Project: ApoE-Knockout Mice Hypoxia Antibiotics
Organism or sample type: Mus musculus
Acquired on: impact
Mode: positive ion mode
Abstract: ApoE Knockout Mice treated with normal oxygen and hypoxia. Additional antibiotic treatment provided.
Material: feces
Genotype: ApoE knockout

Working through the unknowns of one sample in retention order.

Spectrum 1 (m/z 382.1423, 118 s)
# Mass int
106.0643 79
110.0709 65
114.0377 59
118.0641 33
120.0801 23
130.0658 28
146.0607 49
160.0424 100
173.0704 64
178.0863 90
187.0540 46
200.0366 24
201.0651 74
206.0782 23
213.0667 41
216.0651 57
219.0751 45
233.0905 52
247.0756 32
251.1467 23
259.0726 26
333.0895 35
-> Likely formula C17H23N3O5S ([M+H]+, ion C17H24N3O5S+). Class: Carboxylic acids and derivatives. Confidence 0.82.
Peak assignments: 333.0895 C16H17N2O4S+ loss of CH7NO; 251.1467 C15H23OS+ loss of C2HN3O4; 219.0751 C11H11N2O3+ loss of C6H13NO2S; 201.0651 C11H9N2O2+ loss of C6H15NO3S; 178.0863 C10H12NO2+; 173.0704 C10H9N2O+; 160.0424 C6H10NO2S+; 146.0607 C9H8NO+; 130.0658 C9H8N+; 120.0801 C8H10N+; 118.0641 C8H8N+; 114.0377 C5H8NS+; 110.0709 C5H8N3+; 106.0643 C7H8N+
Ranked candidates for C17H23N3O5S [M+H]+: COC(=O)C(NC(=O)C(N)c1ccccc1)C1NC(C(=O)O)C(C)(C)S1 (in silico) (8%); CC1(C)SC(CC(NC(=O)C(N)c2ccccc2)C(=O)O)NC1C(=O)O (3%); something else (89%)

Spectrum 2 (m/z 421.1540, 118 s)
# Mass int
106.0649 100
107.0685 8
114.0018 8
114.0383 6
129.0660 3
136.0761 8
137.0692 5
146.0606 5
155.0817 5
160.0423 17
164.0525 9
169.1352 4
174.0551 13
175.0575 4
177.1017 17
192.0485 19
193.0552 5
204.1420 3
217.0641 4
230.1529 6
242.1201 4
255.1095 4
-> [M+H]+ of C19H24N4O5S; a weak lead is CC(N)C(=O)NC(C(=O)NC1C(=O)N2C1SC(C)(C)C2C(=O)O)c1ccccc1 or something close to it. Class: Peptidomimetics. Confidence 0.58.
Peak assignments: 230.1529 C15H20NO+ loss of C4H5N3O4S; 177.1017 C10H13N2O+; 174.0551 C10H8NO2+; 164.0525 C9H10NS+; 160.0423 C6H10NO2S+; 155.0817 C7H11N2O2+; 146.0606 C9H8NO+; 136.0761 C8H10NO+; 106.0649 C7H8N+
Ranked candidates for C19H24N4O5S [M+H]+: CC(N)C(=O)NC(C(=O)NC1C(=O)N2C1SC(C)(C)C2C(=O)O)c1ccccc1 (58%); something else (42%)

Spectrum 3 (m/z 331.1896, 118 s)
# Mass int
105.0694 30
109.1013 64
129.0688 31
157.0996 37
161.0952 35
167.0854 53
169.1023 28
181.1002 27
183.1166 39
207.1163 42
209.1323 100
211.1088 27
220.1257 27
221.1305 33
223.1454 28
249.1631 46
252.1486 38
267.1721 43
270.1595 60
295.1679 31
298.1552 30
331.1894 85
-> Precursor loses 2 H2O to 295.1679. Low-mass fragments fit 109.1013 C8H13+, 105.0694 C8H9+. Formula: undetermined. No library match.
